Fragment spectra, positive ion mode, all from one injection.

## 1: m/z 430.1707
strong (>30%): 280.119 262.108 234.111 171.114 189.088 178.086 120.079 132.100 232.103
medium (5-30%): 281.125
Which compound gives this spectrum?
C19H28NO10+; most likely C19H27NO10 as [M+H]+. No structure assigned. This scan alone may not settle the call. Estimated probability 0.90. It comes off at 1.3 min.

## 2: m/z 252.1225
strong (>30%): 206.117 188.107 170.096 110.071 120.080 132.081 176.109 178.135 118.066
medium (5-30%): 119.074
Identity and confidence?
Mass differences fit CH2O2 to 206.117, CH2O2 + H2O to 188.107, C5H8O4 to 120.080. C13H18NO4+; most likely C13H17NO4 as [M+H]+. No structure assigned. This scan alone may not settle the call. Estimated probability 0.73. It comes off at 1.4 min.
Possible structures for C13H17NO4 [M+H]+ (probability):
  Dimethachlor OXA, COCCN(C(=O)C(=O)O)c1c(C)cccc1C, p=0.12
  2-hydroxy-3-(4-morpholin-4-ylphenyl)propanoic acid, O=C(O)C(O)Cc1ccc(N2CCOCC2)cc1, p=0.05
  none of these, p=0.83

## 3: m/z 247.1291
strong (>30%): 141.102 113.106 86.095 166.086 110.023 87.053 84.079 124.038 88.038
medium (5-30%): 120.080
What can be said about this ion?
[M+H]+ of C10H18N2O5; a weak lead is aspartylleucine, CC(C)CC(NC(=O)C(N)CC(=O)O)C(=O)O or something close to it. Class: Carboxylic acids and derivatives. Estimated probability 0.55. It comes off at 1.3 min.
Possible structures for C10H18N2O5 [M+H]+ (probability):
  aspartylleucine, CC(C)CC(NC(=O)C(N)CC(=O)O)C(=O)O, p=0.55
  Asp-Ile, CCC(C)C(NC(=O)C(N)CC(=O)O)C(=O)O, p=0.04
  none of these, p=0.41

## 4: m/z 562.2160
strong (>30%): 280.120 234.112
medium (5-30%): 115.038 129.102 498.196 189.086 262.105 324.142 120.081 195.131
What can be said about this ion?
Ion formula probably C24H36NO14+. This scan alone may not settle the call. It comes off at 1.3 min.

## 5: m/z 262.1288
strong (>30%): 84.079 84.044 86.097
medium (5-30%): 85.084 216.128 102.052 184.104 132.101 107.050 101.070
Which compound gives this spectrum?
Mass differences fit C6H8O6 to 86.097. Main product ions: 86.097 C5H12N+, 84.044 C4H6NO+. Ion formula probably C11H20NO6+. It comes off at 1.5 min.

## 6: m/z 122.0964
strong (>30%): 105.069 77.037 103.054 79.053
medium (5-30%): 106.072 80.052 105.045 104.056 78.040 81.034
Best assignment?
Mass differences fit NH3 to 105.069, C2H7N to 77.037. Ion formula probably C8H12N+. This scan alone may not settle the call. It comes off at 1.4 min.

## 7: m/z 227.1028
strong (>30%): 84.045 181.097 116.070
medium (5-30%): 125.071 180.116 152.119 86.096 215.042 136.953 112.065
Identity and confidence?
Mass differences fit CH2O2 to 181.097. C10H15N2O4+; most likely C10H14N2O4 as [M+H]+. No structure assigned. Class: Carboxylic acids and derivatives. Estimated probability 0.90. It comes off at 1.5 min.
Possible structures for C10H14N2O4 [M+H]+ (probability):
  Carbidopa, CC(Cc1ccc(O)c(O)c1)(NN)C(=O)O, p=0.07
  Cyclo(Pro-Glu), O=C(O)CCC1NC(=O)C2CCCN2C1=O, p=0.04
  none of these, p=0.89

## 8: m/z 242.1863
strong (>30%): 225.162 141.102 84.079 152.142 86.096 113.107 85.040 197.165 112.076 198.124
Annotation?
Mass differences fit CH3NO to 197.165. Peaks explained: 141.102 C7H13N2O+, 86.096 C5H12N+. Ion formula probably C12H24N3O2+. Estimated probability 0.69. It comes off at 1.3 min.
Possible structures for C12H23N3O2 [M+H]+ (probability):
  3-(4-aminobutyl)-6-(2-methylpropyl)piperazine-2,5-dione, CC(C)CC1NC(=O)C(CCCCN)NC1=O, p=0.32
  3-(4-aminobutyl)-6-[(2S)-butan-2-yl]piperazine-2,5-dione, CCC(C)C1NC(=O)C(CCCCN)NC1=O (in silico), p=0.05
  none of these, p=0.63

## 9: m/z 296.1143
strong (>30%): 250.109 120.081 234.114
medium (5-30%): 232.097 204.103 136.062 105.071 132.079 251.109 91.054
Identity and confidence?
Mass differences fit CH2O2 to 250.109, CH2O2 + H2O to 232.097, C6H8O6 to 120.081. Main product ions: 232.097 C13H14NO3+, 204.103 C12H14NO2+, 120.081 C8H10N+, 105.071 C8H9+. Ion formula C14H18NO6+; adduct and structure open. It comes off at 1.3 min.

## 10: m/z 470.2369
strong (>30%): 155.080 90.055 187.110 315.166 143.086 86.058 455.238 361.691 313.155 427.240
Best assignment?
By mass alone: 143.086 C11H11+, 90.055 C3H8NO2+. Formula: undetermined. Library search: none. It comes off at 1.3 min.

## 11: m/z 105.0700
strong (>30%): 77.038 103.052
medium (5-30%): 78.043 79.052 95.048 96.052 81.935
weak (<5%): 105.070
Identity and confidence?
Mass differences fit C2H4 to 77.038. C8H9+; most likely C8H10O as [M+H-H2O]+. No structure assigned. This scan alone may not settle the call. Estimated probability 0.85. It comes off at 1.4 min.
Possible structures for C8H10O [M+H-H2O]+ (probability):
  2-Phenylethanol, OCCc1ccccc1, p=0.33
  1-Phenylethanol, CC(O)c1ccccc1, p=0.06
  4-Methylbenzyl alcohol, Cc1ccc(CO)cc1, p=0.03
  none of these, p=0.58

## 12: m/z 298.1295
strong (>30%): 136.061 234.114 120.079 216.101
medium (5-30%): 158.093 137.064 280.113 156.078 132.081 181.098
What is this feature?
Mass differences fit CH2O2 + H2O to 234.114. Ion formula C14H20NO6+; adduct and structure open. This scan alone may not settle the call. It comes off at 1.3 min.

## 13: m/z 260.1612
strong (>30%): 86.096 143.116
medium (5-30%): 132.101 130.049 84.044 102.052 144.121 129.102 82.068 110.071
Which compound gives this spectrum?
C11H22N3O4+; most likely C11H21N3O4 as [M+H]+. No structure assigned. Class: Carboxylic acids and derivatives. Estimated probability 0.82. It comes off at 1.3 min.
Possible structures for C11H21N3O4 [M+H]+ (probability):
  Gly-Ile-Ala, CCC(C)C(NC(=O)CN)C(=O)NC(C)C(=O)O, p=0.34
  Leucyl-Gamma-glutamate, CC(C)CC(N)C(=O)NC(=O)CCC(N)C(=O)O, p=0.06
  Gly-Leu-Ala, CC(C)CC(NC(=O)CN)C(=O)NC(C)C(=O)O, p=0.04
  none of these, p=0.56

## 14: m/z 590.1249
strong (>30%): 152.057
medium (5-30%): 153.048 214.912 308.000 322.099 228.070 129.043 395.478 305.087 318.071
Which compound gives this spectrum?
Ion formula probably C19H25N7O13P+. Class: Purine nucleotides. Estimated probability 0.61. It comes off at 1.4 min.
Possible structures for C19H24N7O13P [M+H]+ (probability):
  Nc1nc2c(ncn2C2OC(CO)C(OP(=O)(O)OCC3OC(n4ccc(=O)[nH]c4=O)C(O)C3O)C2O)c(=O)[nH]1, p=0.20
  N=c1nc(O)c2ncn(C3OC(COP(=O)(O)OC4C(O)C(CO)OC4n4ccc(O)nc4=O)C(O)C3O)c2[nH]1, p=0.13
  Nc1nc2c(ncn2C2OC(COP(=O)(O)OC3C(CO)OC(n4ccc(=O)[nH]c4=O)C3O)C(O)C2O)c(=O)[nH]1, p=0.07
  none of these, p=0.60

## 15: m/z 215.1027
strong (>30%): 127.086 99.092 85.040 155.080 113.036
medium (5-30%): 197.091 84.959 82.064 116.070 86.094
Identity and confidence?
Mass differences fit H2O to 197.091. Fragments: 197.091 C9H13N2O3+, 127.086 C6H11N2O+, 99.092 C5H11N2+, 85.040 C3H5N2O+. C9H15N2O4+; most likely C9H14N2O4 as [M+H]+. No structure assigned. Class: Carboxylic acids and derivatives. Estimated probability 0.76. It comes off at 1.4 min.

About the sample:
Acquired on: maXis
Extract: methanol
Method: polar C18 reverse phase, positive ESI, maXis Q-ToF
Time: 72 h anaerobic incubation
Run type: medium control
Dataset: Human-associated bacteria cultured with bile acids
